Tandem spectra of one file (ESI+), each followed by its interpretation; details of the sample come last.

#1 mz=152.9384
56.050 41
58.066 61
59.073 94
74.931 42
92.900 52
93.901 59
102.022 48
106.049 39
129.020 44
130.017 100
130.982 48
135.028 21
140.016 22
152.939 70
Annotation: No formula scored well. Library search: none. It comes off at 0.3 min.

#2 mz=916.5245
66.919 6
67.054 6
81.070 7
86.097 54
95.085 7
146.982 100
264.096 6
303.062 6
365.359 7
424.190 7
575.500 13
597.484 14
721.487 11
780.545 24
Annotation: No formula scored well. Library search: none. It comes off at 7.3 min.

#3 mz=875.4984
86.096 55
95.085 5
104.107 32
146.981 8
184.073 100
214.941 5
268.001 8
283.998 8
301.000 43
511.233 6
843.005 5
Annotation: No formula scored well. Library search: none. It comes off at 7.4 min.

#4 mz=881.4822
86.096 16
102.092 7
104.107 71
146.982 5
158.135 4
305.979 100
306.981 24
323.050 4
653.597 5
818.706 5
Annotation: No formula scored well. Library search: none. It comes off at 7.4 min.

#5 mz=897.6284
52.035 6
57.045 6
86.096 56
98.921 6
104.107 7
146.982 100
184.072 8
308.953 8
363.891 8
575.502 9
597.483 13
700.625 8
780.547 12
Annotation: No formula scored well. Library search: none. It comes off at 7.5 min.

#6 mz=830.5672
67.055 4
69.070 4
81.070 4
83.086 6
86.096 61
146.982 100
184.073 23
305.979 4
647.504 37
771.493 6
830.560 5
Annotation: C46H82NNaO8P+; most likely C46H82NO8P as [M+Na]+. No structure assigned. Likely class: Glycerophospholipids. It comes off at 7.7 min.
Annotated peaks: 67.055 C5H7+; 69.070 C5H9+; 81.070 C6H9+; 83.086 C6H11+; 86.096 C5H12N+; 146.982 C2H5NaO4P+; 647.504 C43H67O4+; 771.493 C43H73NaO8P+ (C3H9N lost); 830.560 C46H82NNaO8P+ (precursor)

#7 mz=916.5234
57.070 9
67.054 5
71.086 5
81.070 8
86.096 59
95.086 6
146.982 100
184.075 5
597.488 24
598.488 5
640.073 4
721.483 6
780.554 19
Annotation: No formula scored well. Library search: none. It comes off at 7.8 min.

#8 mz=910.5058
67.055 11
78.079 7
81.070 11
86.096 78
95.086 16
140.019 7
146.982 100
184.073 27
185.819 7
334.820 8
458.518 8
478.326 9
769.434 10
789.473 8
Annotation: No formula scored well. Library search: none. It comes off at 7.9 min.

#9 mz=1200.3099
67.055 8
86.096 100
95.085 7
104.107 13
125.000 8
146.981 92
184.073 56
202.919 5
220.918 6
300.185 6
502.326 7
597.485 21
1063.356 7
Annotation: No formula scored well. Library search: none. It comes off at 8.0 min.

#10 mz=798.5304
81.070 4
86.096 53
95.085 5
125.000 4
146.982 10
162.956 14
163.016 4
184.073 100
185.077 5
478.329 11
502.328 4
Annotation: No formula scored well. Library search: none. It comes off at 8.2 min.

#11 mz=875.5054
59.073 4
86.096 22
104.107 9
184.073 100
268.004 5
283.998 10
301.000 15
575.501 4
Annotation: No formula scored well. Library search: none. It comes off at 8.4 min.

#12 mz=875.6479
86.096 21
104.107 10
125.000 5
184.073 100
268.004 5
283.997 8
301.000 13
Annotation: No formula scored well. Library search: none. It comes off at 8.4 min.

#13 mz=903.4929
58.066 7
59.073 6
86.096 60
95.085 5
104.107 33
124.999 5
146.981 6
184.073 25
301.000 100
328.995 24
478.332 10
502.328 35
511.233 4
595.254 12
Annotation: No formula scored well. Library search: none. It comes off at 8.4 min.

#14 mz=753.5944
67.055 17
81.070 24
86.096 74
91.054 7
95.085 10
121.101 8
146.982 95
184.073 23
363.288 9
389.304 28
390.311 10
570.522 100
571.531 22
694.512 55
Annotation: No formula scored well. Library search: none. It comes off at 8.7 min.

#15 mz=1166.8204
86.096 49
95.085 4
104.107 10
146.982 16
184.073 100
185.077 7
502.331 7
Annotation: No formula scored well. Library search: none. It comes off at 8.8 min.

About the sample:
Organism: Homo sapiens
Acquired on: Q Exactive
Dose: dilution factor 125
Extract: 80% ethanol
Method: Kinetex 1.3 um C18
Material: serum (NIST SRM 1950)
Title: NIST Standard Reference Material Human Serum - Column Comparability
Keywords: GNPS, NIST, Serum, Chromatography
Repository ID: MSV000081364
